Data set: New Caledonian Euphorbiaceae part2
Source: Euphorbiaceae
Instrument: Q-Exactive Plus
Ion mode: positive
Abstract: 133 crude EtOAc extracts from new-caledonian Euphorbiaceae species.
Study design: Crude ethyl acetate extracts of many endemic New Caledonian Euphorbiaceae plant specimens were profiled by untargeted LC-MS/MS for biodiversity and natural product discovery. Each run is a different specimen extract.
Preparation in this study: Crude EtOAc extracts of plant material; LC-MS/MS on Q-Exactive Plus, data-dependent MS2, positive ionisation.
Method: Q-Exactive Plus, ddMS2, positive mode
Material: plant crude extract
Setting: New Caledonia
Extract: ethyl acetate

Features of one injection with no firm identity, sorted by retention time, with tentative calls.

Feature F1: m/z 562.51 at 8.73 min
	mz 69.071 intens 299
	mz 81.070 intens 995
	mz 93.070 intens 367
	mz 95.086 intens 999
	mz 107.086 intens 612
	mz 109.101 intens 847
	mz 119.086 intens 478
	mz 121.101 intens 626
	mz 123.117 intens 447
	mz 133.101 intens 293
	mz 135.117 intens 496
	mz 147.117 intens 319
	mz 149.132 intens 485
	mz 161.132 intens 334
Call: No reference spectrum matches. No confident formula. Fragments with one fitting formula: 161.132 C12H17+, 149.132 C11H17+, 147.117 C11H15+, 123.117 C9H15+, 119.086 C9H11+, 109.101 C8H13+, 107.086 C8H11+, 95.086 C7H11+, 93.070 C7H9+, 81.070 C6H9+, 69.071 C5H9+.

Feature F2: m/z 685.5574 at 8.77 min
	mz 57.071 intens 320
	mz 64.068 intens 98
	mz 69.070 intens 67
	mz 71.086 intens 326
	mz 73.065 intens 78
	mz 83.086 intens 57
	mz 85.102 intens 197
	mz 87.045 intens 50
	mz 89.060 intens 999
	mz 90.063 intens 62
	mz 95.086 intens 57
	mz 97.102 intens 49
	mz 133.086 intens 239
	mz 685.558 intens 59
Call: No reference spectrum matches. No confident formula. Fragments with one fitting formula: 95.086 C7H11+, 89.060 C4H9O2+, 87.045 C4H7O2+, 85.102 C6H13+, 83.086 C6H11+, 73.065 C4H9O+, 71.086 C5H11+, 69.070 C5H9+, 57.071 C4H9+.

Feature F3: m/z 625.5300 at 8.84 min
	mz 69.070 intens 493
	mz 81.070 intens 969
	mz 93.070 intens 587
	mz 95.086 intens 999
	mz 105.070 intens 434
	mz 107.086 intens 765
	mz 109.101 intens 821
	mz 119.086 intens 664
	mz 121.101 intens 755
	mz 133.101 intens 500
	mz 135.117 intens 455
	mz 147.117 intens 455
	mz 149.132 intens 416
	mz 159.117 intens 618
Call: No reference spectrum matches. No confident formula. Fragments with one fitting formula: 159.117 C12H15+, 149.132 C11H17+, 147.117 C11H15+, 119.086 C9H11+, 109.101 C8H13+, 107.086 C8H11+, 105.070 C8H9+, 95.086 C7H11+, 93.070 C7H9+, 81.070 C6H9+, 69.070 C5H9+.

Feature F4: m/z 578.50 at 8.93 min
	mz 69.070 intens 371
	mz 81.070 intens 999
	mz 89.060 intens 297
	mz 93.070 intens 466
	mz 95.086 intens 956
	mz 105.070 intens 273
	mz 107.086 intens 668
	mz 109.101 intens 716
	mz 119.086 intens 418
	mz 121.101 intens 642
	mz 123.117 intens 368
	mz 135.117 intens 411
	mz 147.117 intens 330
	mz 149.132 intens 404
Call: Tentative composition C40H65O2+. The selected precursor is its M+1 isotope peak. (p = 0.64)

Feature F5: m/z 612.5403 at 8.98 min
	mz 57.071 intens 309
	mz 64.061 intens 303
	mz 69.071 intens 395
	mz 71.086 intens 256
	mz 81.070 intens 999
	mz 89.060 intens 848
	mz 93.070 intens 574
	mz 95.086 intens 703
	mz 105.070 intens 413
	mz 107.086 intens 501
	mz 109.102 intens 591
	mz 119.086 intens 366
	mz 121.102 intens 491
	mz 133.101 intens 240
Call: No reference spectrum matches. No confident formula. Fragments with one fitting formula: 119.086 C9H11+, 109.102 C8H13+, 107.086 C8H11+, 105.070 C8H9+, 95.086 C7H11+, 93.070 C7H9+, 89.060 C4H9O2+, 81.070 C6H9+, 71.086 C5H11+, 69.071 C5H9+, 57.071 C4H9+.

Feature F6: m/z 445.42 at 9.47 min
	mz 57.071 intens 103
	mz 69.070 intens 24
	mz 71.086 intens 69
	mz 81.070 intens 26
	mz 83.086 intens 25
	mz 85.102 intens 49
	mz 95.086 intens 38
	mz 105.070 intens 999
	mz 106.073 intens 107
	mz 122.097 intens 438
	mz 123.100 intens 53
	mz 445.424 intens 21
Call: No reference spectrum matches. No confident formula. Fragments with one fitting formula: 122.097 C8H12N+, 105.070 C8H9+, 71.086 C5H11+, 57.071 C4H9+.

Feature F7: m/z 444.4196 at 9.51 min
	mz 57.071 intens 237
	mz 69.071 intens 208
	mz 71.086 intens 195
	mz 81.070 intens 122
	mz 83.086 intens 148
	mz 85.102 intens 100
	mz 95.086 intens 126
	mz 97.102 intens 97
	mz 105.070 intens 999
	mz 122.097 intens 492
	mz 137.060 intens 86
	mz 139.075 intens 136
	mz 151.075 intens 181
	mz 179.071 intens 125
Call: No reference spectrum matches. No confident formula. Fragments with one fitting formula: 122.097 C8H12N+, 105.070 C8H9+, 97.102 C7H13+, 95.086 C7H11+, 85.102 C6H13+, 83.086 C6H11+, 81.070 C6H9+, 71.086 C5H11+, 69.071 C5H9+, 57.071 C4H9+.

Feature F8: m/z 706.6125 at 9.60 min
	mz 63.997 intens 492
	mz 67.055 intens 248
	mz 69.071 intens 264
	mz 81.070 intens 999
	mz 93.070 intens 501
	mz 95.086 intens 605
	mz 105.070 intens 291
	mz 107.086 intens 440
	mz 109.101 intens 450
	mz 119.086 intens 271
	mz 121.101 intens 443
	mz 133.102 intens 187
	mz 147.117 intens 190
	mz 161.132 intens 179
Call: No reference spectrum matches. No confident formula. Fragments with one fitting formula: 161.132 C12H17+, 147.117 C11H15+, 119.086 C9H11+, 109.101 C8H13+, 107.086 C8H11+, 105.070 C8H9+, 95.086 C7H11+, 93.070 C7H9+, 81.070 C6H9+, 69.071 C5H9+, 67.055 C5H7+.

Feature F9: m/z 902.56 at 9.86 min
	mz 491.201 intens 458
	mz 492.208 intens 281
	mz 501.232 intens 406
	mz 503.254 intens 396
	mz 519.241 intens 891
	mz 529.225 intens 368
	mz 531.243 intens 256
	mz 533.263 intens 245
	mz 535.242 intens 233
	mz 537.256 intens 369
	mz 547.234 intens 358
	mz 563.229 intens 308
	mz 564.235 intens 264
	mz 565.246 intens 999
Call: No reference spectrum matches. No confident formula.

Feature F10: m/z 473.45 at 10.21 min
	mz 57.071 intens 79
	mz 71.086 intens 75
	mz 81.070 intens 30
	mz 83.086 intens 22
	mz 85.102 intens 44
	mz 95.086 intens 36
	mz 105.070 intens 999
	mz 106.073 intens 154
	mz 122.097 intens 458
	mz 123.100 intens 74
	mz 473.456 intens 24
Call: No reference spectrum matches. No confident formula. Fragments with one fitting formula: 122.097 C8H12N+, 105.070 C8H9+, 71.086 C5H11+, 57.071 C4H9+.

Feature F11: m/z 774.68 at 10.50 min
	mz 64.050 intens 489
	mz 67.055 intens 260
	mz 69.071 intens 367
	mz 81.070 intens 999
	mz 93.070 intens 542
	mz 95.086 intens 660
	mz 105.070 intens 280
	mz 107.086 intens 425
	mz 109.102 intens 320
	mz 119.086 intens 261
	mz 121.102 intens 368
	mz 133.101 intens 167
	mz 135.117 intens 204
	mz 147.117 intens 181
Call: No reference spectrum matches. No confident formula. Fragments with one fitting formula: 147.117 C11H15+, 119.086 C9H11+, 109.102 C8H13+, 107.086 C8H11+, 105.070 C8H9+, 95.086 C7H11+, 93.070 C7H9+, 81.070 C6H9+, 69.071 C5H9+, 67.055 C5H7+.

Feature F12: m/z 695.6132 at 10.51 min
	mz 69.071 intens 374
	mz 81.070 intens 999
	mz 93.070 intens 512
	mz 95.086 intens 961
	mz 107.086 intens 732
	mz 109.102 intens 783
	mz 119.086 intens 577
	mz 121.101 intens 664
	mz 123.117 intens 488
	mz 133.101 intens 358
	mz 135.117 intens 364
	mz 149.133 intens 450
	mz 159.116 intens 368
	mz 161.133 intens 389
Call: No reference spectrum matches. No confident formula. Fragments with one fitting formula: 161.133 C12H17+, 149.133 C11H17+, 123.117 C9H15+, 119.086 C9H11+, 109.102 C8H13+, 107.086 C8H11+, 95.086 C7H11+, 93.070 C7H9+, 81.070 C6H9+, 69.071 C5H9+.

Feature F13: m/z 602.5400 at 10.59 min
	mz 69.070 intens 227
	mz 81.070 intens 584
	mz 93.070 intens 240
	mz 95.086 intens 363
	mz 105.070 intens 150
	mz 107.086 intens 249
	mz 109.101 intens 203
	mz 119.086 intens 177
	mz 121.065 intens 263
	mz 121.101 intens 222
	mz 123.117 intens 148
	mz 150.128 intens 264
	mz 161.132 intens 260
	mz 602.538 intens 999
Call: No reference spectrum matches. No confident formula. Fragments with one fitting formula: 161.132 C12H17+, 150.128 C10H16N+, 123.117 C9H15+, 121.065 C8H9O+, 119.086 C9H11+, 109.101 C8H13+, 107.086 C8H11+, 105.070 C8H9+, 95.086 C7H11+, 93.070 C7H9+, 81.070 C6H9+, 69.070 C5H9+.

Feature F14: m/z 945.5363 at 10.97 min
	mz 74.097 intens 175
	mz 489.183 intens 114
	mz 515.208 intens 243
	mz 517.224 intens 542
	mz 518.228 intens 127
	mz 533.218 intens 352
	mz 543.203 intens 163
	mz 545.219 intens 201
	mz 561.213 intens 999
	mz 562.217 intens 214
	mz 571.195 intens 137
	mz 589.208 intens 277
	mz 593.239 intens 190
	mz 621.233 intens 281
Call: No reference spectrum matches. No confident formula. Fragments with one fitting formula: 74.097 C4H12N+.
